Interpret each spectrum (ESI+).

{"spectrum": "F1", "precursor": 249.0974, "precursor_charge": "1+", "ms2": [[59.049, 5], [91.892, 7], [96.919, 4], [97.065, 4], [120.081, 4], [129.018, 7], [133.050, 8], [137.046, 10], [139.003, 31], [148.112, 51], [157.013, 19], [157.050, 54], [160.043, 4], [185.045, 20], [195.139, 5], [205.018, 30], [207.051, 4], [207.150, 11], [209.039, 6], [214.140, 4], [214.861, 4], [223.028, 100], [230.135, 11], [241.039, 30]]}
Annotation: Likely formula C10H16O7 ([M+H]+, ion C10H17O7+). Some main peaks are unassigned, so the spectrum may be mixed. RT 2.7 min.

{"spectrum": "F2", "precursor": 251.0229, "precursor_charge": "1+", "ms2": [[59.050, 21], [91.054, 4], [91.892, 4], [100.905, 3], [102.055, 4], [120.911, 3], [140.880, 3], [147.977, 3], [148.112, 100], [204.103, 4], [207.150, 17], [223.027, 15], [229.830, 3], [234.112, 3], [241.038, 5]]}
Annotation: Neutral losses: CO to 223.027. By mass alone: 59.050 C3H7O+. RT 2.7 min.

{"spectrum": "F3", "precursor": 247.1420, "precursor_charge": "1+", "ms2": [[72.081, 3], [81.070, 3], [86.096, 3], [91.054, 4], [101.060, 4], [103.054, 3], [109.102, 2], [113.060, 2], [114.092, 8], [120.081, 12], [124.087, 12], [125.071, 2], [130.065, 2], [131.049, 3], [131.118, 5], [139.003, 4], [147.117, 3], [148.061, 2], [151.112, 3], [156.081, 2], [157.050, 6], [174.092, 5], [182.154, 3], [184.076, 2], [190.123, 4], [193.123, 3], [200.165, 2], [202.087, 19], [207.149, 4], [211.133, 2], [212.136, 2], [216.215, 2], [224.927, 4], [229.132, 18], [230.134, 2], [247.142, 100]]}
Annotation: Neutral losses: H2O to 229.132. By mass alone: 156.081 C11H10N+, 151.112 C10H15O+, 147.117 C11H15+, 131.118 C6H15N2O+, 125.071 C6H9N2O+, 124.087 C6H10N3+, 120.081 C8H10N+, 114.092 C6H12NO+, 113.060 C6H9O2+, 109.102 C8H13+, 101.060 C5H9O2+, 91.054 C7H7+, 86.096 C5H12N+, 81.070 C6H9+, 72.081 C4H10N+. Possible markers: 120.081 (phenylalanine immonium), 91.054 (benzyl or tropylium). RT 2.7 min.

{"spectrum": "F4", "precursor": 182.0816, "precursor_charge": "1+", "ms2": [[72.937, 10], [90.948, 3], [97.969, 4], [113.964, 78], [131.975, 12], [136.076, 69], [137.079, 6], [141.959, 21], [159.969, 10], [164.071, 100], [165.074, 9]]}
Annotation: Ion formula probably C9H12NO3+. RT 2.7 min.
Chance of each structure for C9H11NO3 [M+H]+: 12% Tyrosine, NC(Cc1ccc(O)cc1)C(=O)O | 88% other
Fragment ions: m/z 164.071 C9H10NO2+ loss of H2O | m/z 136.076 C8H10NO+ loss of CH2O2

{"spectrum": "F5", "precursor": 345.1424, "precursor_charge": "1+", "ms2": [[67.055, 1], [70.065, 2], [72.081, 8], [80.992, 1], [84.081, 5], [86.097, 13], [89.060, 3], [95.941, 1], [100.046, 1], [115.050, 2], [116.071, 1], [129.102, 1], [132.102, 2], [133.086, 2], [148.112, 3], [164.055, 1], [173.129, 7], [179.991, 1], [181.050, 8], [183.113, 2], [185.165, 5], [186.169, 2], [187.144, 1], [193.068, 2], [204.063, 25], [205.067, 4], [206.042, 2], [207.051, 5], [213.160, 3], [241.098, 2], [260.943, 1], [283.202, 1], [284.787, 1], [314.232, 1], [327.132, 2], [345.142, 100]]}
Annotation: Ion formula probably C16H22N2NaO5+. RT 2.7 min.
Fragment ions: m/z 345.142 precursor | m/z 327.132 C16H20N2NaO4+ loss of H2O | m/z 241.098 C14H13N2O2+ loss of C2H9NaO3 | m/z 207.051 C8H10NNaO4+• | m/z 206.042 C8H9NNaO4+ loss of C8H13NO | m/z 204.063 C9H11NNaO3+ loss of C7H11NO2 | m/z 187.144 C9H19N2O2+ loss of C7H3NaO3 | m/z 183.113 C9H15N2O2+ loss of C7H7NaO3 | m/z 181.050 C9H9O4+ loss of C7H13N2NaO | m/z 179.991 C5H3NNaO5+ loss of C11H19N | m/z 173.129 C8H17N2O2+ loss of C8H5NaO3 | m/z 164.055 C5H10NO5+ loss of C11H12NNa | m/z 148.112 C10H14N+ loss of C6H8NNaO5 | m/z 133.086 C6H13O3+ | m/z 132.102 C6H14NO2+ | m/z 129.102 C6H13N2O+ | m/z 116.071 C5H10NO2+ | m/z 115.050 C4H7N2O2+ | m/z 89.060 C4H9O2+ | m/z 86.097 C5H12N+ | m/z 84.081 C5H10N+ | m/z 72.081 C4H10N+ | m/z 70.065 C4H8N+ | m/z 67.055 C5H7+

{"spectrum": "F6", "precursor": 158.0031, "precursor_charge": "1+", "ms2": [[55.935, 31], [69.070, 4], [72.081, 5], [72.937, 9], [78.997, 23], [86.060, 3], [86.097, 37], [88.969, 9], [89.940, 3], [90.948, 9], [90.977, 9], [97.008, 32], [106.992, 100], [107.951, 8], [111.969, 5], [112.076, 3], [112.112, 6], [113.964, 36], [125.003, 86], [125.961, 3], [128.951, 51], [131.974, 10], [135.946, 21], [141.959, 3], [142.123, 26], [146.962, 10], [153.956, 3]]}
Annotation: Unknown. RT 2.8 min.

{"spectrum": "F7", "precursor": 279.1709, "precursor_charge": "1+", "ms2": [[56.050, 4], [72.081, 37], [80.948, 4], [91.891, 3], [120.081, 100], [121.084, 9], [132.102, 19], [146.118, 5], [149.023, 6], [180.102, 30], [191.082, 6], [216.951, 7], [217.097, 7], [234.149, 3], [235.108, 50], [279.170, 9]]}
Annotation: Likely formula C15H22N2O3 ([M+H]+, ion C15H23N2O3+). Class: Carboxylic acids and derivatives. RT 2.8 min.
Chance of each structure for C15H22N2O3 [M+H]+: 20% COC(=O)C(Cc1ccccc1)NC(=O)C(N)C(C)C | 80% other
Fragment ions: m/z 279.170 precursor | m/z 235.108 C12H15N2O3+ loss of C3H8 | m/z 217.097 C12H13N2O2+ loss of C3H10O | m/z 191.082 C10H11N2O2+ loss of C5H12O | m/z 180.102 C10H14NO2+ loss of C5H9NO | m/z 149.023 C8H5O3+ loss of C7H18N2 | m/z 146.118 C7H16NO2+ loss of C8H7NO | m/z 132.102 C6H14NO2+ loss of C9H9NO | m/z 120.081 C8H10N+ loss of C7H13NO3 | m/z 72.081 C4H10N+ | m/z 56.050 C3H6N+

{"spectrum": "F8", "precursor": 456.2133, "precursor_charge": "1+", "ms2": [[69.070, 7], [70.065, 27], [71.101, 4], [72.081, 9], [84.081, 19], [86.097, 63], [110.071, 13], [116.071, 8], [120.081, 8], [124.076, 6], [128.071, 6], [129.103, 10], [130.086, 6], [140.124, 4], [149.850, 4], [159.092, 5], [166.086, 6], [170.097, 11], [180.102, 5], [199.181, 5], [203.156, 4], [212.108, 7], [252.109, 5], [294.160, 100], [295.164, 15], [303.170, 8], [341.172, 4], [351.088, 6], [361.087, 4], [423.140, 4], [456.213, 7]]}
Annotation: Neutral losses: C6H10O5 to 294.160. Ranked ion formulas (unconfirmed): C24H30N3O6+, score 0.72. The first would be C24H29N3O6 as [M+H]+. Assuming C24H30N3O6+: assigned ions: 341.172 C16H25N2O6+, 303.170 C17H23N2O3+, 294.160 C18H20N3O+, 212.108 C14H14NO+, 199.181 C11H23N2O+, 180.102 C10H14NO2+, 170.097 C12H12N+, 166.086 C9H12NO2+, 159.092 C10H11N2+, 130.086 C6H12NO2+, 129.103 C6H13N2O+, 128.071 C6H10NO2+, 124.076 C7H10NO+, 120.081 C8H10N+, 116.071 C5H10NO2+, 110.071 C5H8N3+, 86.097 C5H12N+, 84.081 C5H10N+, 72.081 C4H10N+, 70.065 C4H8N+, 69.070 C5H9+. RT 2.8 min.

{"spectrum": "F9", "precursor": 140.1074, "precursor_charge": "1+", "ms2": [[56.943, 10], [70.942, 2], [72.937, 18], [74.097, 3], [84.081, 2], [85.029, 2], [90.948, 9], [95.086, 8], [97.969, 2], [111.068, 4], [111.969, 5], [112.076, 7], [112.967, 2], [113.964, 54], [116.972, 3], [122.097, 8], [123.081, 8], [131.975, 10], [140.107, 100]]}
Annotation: Ion formula probably C8H14NO+. Another ion of the same compound would help confirm this. RT 2.8 min.

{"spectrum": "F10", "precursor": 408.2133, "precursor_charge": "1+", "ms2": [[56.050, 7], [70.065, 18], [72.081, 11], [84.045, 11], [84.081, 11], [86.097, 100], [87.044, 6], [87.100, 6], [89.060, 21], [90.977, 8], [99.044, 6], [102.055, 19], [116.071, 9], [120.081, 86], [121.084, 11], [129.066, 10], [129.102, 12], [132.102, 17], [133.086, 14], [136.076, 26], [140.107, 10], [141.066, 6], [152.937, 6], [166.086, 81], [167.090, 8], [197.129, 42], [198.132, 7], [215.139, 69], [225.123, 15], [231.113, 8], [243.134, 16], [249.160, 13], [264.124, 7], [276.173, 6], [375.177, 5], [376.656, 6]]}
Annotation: Tentatively Glu-Ile-Phe, CCC(C)C(NC(=O)C(N)CCC(=O)O)C(=O)NC(Cc1ccccc1)C(=O)O or a related isomer (C20H29N3O6, [M+H]+). Class: Polypeptides. RT 2.8 min.
Chance of each structure for C20H29N3O6 [M+H]+: 30% Glu-Leu-Phe, CC(C)CC(NC(=O)C(N)CCC(=O)O)C(=O)NC(Cc1ccccc1)C(=O)O | 28% Glu-Ile-Phe, CCC(C)C(NC(=O)C(N)CCC(=O)O)C(=O)NC(Cc1ccccc1)C(=O)O | 42% other
Fragment ions: m/z 264.124 C14H18NO4+ loss of C6H12N2O2 | m/z 249.160 C14H21N2O2+ loss of C6H9NO4 | m/z 243.134 C11H19N2O4+ loss of C9H11NO2 | m/z 231.113 C13H15N2O2+ loss of C7H15NO4 | m/z 225.123 C11H17N2O3+ loss of C9H13NO3 | m/z 215.139 C10H19N2O3+ loss of C10H11NO3 | m/z 197.129 C10H17N2O2+ | m/z 166.086 C9H12NO2+ | m/z 141.066 C6H9N2O2+ | m/z 140.107 C8H14NO+ | m/z 136.076 C8H10NO+ | m/z 133.086 C6H13O3+ | m/z 132.102 C6H14NO2+ | m/z 129.102 C6H13N2O+ | m/z 129.066 C5H9N2O2+ | m/z 120.081 C8H10N+ | m/z 116.071 C5H10NO2+ | m/z 102.055 C4H8NO2+ | m/z 99.044 C5H7O2+ | m/z 89.060 C4H9O2+ | m/z 87.044 C4H7O2+ | m/z 86.097 C5H12N+ | m/z 84.081 C5H10N+ | m/z 84.045 C4H6NO+ | m/z 72.081 C4H10N+ | m/z 70.065 C4H8N+ | m/z 56.050 C3H6N+

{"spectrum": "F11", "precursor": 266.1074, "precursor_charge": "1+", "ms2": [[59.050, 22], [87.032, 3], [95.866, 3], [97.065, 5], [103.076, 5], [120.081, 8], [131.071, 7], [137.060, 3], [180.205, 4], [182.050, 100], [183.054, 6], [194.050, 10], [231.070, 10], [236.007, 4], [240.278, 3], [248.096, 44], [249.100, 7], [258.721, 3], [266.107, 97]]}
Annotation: [M+H]+ of C11H15N5OS, probably CSc1nc(NCC=C(C)CO)c2[nH]cnc2n1. Class: Imidazopyrimidines. RT 2.8 min.
Chance of each structure for C11H15N5OS [M+H]+: 76% CSc1nc(NCC=C(C)CO)c2[nH]cnc2n1 | 24% other
Fragment ions: m/z 266.107 precursor | m/z 248.096 C11H14N5S+ loss of H2O | m/z 231.070 C11H11N4S+ loss of H2O + NH3 | m/z 194.050 C7H8N5S+ from *CNc1nc(SC)nc2nc[nH]c12 | m/z 182.050 C6H8N5S+ from *Nc1nc(SC)nc2nc[nH]c12 | m/z 120.081 C8H10N+ loss of C3H6N4OS | m/z 97.065 C6H9O+ loss of C5H7N5S | m/z 59.050 C3H7O+

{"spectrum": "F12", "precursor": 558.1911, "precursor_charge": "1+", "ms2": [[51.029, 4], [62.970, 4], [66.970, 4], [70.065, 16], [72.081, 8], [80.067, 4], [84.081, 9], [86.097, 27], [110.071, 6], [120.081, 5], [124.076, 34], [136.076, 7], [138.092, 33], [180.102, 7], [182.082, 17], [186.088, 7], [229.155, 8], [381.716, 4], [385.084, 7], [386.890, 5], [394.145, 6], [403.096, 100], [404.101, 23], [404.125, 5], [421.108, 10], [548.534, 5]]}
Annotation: By mass alone: 138.092 C8H12NO+, 136.076 C8H10NO+, 124.076 C7H10NO+, 120.081 C8H10N+, 110.071 C5H8N3+, 86.097 C5H12N+, 84.081 C5H10N+, 72.081 C4H10N+, 70.065 C4H8N+. Possible markers: 86.097 (leucine or isoleucine immonium), 70.065 (proline immonium). Ranked ion formulas (unconfirmed): C27H32N3O8S+, score 0.22. RT 2.8 min.

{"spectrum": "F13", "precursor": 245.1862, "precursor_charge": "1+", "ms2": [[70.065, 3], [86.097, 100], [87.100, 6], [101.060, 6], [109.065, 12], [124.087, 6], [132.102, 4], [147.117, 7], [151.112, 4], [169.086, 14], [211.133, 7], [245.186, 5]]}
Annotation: Tentatively Leucylleucine, CC(C)CC(N)C(=O)NC(CC(C)C)C(=O)O or a related isomer (C12H24N2O3, [M+H]+). Class: Carboxylic acids and derivatives. RT 2.8 min.
Fragment ions: m/z 245.186 precursor | m/z 151.112 C10H15O+ loss of C2H10N2O2 | m/z 147.117 C11H15+ loss of CH10N2O3 | m/z 132.102 C6H14NO2+ loss of C6H11NO | m/z 109.065 C7H9O+ loss of C5H16N2O2 | m/z 101.060 C5H9O2+ loss of C7H16N2O | m/z 86.097 C5H12N+ loss of C7H13NO3

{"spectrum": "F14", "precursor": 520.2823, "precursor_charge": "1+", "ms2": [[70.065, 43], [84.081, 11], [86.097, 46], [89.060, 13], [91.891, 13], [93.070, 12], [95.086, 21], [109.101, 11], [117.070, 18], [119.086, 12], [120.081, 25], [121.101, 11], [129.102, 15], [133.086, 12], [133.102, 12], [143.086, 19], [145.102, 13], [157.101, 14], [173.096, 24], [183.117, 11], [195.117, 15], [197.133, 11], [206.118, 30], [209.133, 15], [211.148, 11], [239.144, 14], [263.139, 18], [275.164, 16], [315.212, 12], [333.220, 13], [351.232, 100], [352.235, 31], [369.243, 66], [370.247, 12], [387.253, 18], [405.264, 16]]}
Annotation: By mass alone: 157.101 C12H13+, 145.102 C11H13+, 143.086 C11H11+, 133.102 C10H13+, 133.086 C6H13O3+, 129.102 C6H13N2O+, 121.101 C9H13+, 120.081 C8H10N+, 119.086 C9H11+, 117.070 C9H9+, 109.101 C8H13+, 95.086 C7H11+, 93.070 C7H9+, 89.060 C4H9O2+, 86.097 C5H12N+, 84.081 C5H10N+, 70.065 C4H8N+. Possible markers: 120.081 (phenylalanine immonium), 86.097 (leucine or isoleucine immonium), 70.065 (proline immonium). RT 2.8 min.

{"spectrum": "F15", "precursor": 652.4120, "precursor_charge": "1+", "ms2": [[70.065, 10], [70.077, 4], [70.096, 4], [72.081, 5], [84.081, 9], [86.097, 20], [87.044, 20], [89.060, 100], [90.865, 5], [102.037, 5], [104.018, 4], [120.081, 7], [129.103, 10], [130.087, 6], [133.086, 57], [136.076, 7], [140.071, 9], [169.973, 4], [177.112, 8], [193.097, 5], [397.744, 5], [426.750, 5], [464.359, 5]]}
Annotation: Ion formula probably C28H62NO15+. Class: Organooxygen compounds. RT 2.9 min.
Fragment ions: m/z 177.112 C8H17O4+ | m/z 133.086 C6H13O3+ | m/z 89.060 C4H9O2+ | m/z 87.044 C4H7O2+

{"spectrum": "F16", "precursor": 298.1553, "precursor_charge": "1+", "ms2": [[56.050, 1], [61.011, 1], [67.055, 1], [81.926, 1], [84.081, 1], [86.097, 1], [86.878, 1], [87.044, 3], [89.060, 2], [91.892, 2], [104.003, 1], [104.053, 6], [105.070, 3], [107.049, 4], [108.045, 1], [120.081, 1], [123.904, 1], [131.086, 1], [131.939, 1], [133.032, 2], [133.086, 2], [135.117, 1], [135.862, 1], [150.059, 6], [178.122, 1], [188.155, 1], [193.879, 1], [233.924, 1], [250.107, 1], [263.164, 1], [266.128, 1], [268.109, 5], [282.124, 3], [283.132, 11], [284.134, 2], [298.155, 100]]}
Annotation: Likely formula C17H19N3O2 ([M+H]+, ion C17H20N3O2+). RT 2.9 min.
Fragment ions: m/z 298.155 precursor | m/z 283.132 C16H17N3O2+• | m/z 282.124 C16H16N3O2+ loss of CH4 | m/z 268.109 C15H14N3O2+ loss of C2H6 | m/z 266.128 C16H16N3O+ loss of CH4O | m/z 178.122 C11H16NO+ loss of C6H4N2O | m/z 135.117 C10H15+ loss of C7H5N3O2 | m/z 131.086 C10H11+ loss of C7H9N3O2 | m/z 120.081 C8H10N+ loss of C9H10N2O2 | m/z 108.045 C6H6NO+ loss of C11H14N2O | m/z 107.049 C7H7O+ loss of C10H13N3O | m/z 105.070 C8H9+ loss of C9H11N3O2 | m/z 87.044 C4H7O2+ | m/z 86.097 C5H12N+ | m/z 84.081 C5H10N+ | m/z 67.055 C5H7+ | m/z 56.050 C3H6N+

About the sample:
Organism: Homo sapiens
MS platform: Q Exactive
Preparation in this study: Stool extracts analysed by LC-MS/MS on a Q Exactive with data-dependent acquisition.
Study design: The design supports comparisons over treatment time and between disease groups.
Run details: material: feces; clinical group: Crohn's disease; time: week 6
Project: Untargeted Metabolomics Samples UCSD
Accession: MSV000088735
